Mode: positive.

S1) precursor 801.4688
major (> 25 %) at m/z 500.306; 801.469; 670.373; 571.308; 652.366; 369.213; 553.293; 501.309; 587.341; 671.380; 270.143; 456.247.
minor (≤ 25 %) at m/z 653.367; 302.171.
Best ion formula, uncertain: C36H65N8O12+. Observed at 3.9 min.

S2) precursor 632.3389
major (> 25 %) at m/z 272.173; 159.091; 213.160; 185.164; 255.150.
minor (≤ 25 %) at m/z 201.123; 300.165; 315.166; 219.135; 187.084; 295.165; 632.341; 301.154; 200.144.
Best ion formula, uncertain: C30H46N7O8+. Observed at 3.9 min.

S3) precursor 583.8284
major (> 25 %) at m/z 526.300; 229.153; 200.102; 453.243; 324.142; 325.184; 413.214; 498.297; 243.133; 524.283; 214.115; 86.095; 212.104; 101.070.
By mass alone: 101.070 C4H9N2O+. No formula scored well. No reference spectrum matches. Observed at 4.0 min.

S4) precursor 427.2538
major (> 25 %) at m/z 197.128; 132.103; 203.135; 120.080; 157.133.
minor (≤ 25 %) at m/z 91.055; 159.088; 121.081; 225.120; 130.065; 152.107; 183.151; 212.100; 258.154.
Best ion formula, uncertain: C20H35N4O6+. Observed at 4.0 min.

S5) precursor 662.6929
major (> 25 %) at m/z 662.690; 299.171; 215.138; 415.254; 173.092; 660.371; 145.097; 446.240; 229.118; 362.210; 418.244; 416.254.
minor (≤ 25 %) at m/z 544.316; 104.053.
By mass alone: 173.092 C7H13N2O3+, 145.097 C6H13N2O2+. No formula scored well. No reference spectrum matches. Observed at 4.0 min.

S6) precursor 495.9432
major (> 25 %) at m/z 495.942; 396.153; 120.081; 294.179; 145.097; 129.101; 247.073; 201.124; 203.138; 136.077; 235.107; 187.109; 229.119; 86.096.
By mass alone: 145.097 C6H13N2O2+, 120.081 C8H10N+, 86.096 C5H12N+. Possible markers: 120.081 (phenylalanine immonium), 86.096 (leucine or isoleucine immonium). No formula scored well. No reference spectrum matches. Observed at 4.0 min.

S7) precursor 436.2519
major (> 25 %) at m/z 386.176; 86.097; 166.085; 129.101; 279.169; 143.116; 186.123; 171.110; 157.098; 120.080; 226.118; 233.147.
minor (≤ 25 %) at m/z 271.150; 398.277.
By mass alone: 120.080 C8H10N+, 86.097 C5H12N+. Possible markers: 120.080 (phenylalanine immonium), 86.097 (leucine or isoleucine immonium). No formula scored well. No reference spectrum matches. Observed at 4.0 min.

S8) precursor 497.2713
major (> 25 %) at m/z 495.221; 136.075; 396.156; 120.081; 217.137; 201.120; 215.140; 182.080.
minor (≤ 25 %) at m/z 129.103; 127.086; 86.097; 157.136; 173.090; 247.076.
By mass alone: 136.075 C8H10NO+, 127.086 C6H11N2O+, 86.097 C5H12N+. Possible markers: 136.075 (tyrosine immonium), 86.097 (leucine or isoleucine immonium). No formula scored well. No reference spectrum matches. Observed at 4.1 min.

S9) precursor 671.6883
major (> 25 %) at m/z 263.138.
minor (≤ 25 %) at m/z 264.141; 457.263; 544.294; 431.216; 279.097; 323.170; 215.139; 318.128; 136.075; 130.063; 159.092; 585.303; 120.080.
By mass alone: 136.075 C8H10NO+, 120.080 C8H10N+. No formula scored well. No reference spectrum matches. Observed at 4.1 min.

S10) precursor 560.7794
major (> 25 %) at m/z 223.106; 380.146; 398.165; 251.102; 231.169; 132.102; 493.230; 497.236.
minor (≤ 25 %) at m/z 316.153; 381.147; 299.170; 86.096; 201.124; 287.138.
By mass alone: 86.096 C5H12N+. Possible markers: 86.096 (leucine or isoleucine immonium). No formula scored well. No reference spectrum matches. Observed at 4.1 min.

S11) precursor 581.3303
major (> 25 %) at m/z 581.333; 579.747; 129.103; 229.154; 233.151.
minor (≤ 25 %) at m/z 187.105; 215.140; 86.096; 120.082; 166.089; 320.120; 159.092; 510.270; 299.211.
By mass alone: 86.096 C5H12N+. Possible markers: 86.096 (leucine or isoleucine immonium). No formula scored well. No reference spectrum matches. Observed at 4.1 min.

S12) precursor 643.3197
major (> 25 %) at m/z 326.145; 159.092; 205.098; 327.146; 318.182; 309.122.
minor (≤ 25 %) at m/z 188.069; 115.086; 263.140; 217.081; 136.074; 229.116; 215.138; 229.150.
Best ion formula, uncertain: C30H43N8O8+. Observed at 4.1 min.

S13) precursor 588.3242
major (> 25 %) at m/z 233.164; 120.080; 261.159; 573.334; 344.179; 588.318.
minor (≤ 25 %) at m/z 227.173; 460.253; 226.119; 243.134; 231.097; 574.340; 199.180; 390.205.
By mass alone: 120.080 C8H10N+. Possible markers: 120.080 (phenylalanine immonium). No formula scored well. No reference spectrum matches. Observed at 4.1 min.

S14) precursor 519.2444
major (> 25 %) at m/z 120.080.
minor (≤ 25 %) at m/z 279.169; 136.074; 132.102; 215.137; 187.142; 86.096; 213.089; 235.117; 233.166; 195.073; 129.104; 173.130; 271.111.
Best ion formula, uncertain: C25H35N4O8+. This scan alone may not settle the call. Observed at 4.1 min.
Structure candidates for C25H36N4O9 [M+H-H2O]+, most likely first: CCC(C)C(NC(=O)C(CCC(=O)O)NC(=O)C(CCC(=O)O)NC(=O)C(N)Cc1ccccc1)C(=O)O: 0.10 | something else: 0.90

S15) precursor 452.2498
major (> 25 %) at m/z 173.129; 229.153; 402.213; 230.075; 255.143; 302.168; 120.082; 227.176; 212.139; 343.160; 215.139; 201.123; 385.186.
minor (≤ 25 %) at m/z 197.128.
No formula scored well. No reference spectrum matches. Observed at 4.1 min.

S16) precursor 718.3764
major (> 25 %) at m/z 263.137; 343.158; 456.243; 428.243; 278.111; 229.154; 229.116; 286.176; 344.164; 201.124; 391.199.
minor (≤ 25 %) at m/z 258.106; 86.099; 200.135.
C34H52N7O10+; most likely C34H51N7O10 as [M+H]+. No structure assigned. This scan alone may not settle the call. Observed at 4.1 min.

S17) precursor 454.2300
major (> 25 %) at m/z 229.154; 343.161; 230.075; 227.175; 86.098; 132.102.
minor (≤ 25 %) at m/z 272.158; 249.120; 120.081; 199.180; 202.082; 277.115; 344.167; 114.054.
By mass alone: 132.102 C6H14NO2+, 120.081 C8H10N+, 114.054 C5H8NO2+. Possible markers: 120.081 (phenylalanine immonium). No formula scored well. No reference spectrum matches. Observed at 4.1 min.

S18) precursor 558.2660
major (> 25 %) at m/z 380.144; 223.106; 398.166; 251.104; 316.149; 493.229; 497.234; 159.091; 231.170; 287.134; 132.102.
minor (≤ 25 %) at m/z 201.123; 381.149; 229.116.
By mass alone: 159.091 C10H11N2+, 132.102 C6H14NO2+. Possible markers: 159.091 (tryptophan immonium). No formula scored well. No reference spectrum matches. Observed at 4.1 min.

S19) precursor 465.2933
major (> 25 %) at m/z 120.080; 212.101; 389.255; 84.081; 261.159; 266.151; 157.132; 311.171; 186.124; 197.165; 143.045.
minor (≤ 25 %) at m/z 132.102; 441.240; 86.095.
By mass alone: 143.045 C5H7N2O3+, 132.102 C6H14NO2+, 120.080 C8H10N+, 84.081 C5H10N+. Possible markers: 120.080 (phenylalanine immonium), 84.081 (lysine or pipecolate immonium). No formula scored well. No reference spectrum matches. Observed at 4.2 min.

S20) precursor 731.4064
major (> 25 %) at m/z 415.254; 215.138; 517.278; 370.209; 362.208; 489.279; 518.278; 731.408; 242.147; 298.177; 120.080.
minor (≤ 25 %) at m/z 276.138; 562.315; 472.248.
Best ion formula, uncertain: C35H55N8O9+. This scan alone may not settle the call. Observed at 4.2 min.

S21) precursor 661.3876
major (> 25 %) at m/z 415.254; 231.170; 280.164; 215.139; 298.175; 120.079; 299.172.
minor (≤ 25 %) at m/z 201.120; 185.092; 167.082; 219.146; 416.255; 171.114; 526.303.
Best ion formula, uncertain: C33H53N6O8+. This scan alone may not settle the call. Observed at 4.2 min.

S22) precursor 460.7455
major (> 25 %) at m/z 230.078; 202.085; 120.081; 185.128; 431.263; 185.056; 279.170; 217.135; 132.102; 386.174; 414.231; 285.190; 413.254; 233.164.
By mass alone: 120.081 C8H10N+. Possible markers: 120.081 (phenylalanine immonium). No formula scored well. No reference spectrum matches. Observed at 4.2 min.

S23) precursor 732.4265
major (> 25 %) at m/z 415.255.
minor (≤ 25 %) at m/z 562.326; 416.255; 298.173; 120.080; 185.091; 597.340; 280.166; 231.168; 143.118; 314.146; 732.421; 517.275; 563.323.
C36H58N7O9+; most likely C36H57N7O9 as [M+H]+. No structure assigned. Observed at 4.2 min.

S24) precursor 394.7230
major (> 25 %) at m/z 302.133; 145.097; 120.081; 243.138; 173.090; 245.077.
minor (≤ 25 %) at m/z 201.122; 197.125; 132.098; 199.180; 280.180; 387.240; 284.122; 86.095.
By mass alone: 145.097 C6H13N2O2+, 120.081 C8H10N+. Possible markers: 120.081 (phenylalanine immonium). No formula scored well. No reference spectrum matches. Observed at 4.2 min.

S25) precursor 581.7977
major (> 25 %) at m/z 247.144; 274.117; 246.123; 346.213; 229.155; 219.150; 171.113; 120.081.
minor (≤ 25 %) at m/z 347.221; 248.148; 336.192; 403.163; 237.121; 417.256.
By mass alone: 171.113 C8H15N2O2+, 120.081 C8H10N+. Possible markers: 120.081 (phenylalanine immonium). No formula scored well. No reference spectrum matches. Observed at 4.2 min.

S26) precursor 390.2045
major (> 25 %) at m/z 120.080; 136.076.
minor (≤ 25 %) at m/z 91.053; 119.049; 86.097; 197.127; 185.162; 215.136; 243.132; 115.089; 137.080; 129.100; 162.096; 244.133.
By mass alone: 136.076 C8H10NO+, 120.080 C8H10N+, 91.053 C7H7+. Possible markers: 136.076 (tyrosine immonium), 120.080 (phenylalanine immonium), 91.053 (benzyl or tropylium). No formula scored well. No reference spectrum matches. Observed at 4.2 min.

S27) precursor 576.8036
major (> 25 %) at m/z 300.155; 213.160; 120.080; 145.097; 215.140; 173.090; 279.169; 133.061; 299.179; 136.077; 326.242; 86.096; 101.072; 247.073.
By mass alone: 145.097 C6H13N2O2+, 120.080 C8H10N+, 86.096 C5H12N+. Possible markers: 120.080 (phenylalanine immonium), 86.096 (leucine or isoleucine immonium). No formula scored well. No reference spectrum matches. Observed at 4.2 min.

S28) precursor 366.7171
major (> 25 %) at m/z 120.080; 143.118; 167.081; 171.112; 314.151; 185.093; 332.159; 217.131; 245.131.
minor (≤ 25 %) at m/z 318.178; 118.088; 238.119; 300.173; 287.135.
By mass alone: 143.118 C7H15N2O+, 120.080 C8H10N+. Possible markers: 120.080 (phenylalanine immonium). No formula scored well. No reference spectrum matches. Observed at 4.2 min.

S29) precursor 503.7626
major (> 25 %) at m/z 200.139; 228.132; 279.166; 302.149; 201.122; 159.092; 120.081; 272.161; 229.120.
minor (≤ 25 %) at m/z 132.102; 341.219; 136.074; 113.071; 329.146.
By mass alone: 159.092 C10H11N2+, 132.102 C6H14NO2+, 113.071 C5H9N2O+. Possible markers: 159.092 (tryptophan immonium). No formula scored well. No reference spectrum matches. Observed at 4.3 min.

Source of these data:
Species: Homo sapiens
MS platform: maXis
Material: sputum
Clinical group: cystic fibrosis
Method: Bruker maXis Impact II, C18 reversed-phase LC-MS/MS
Extract: ethyl acetate and methanol
Study: Longitudinal CF Sputum Samples
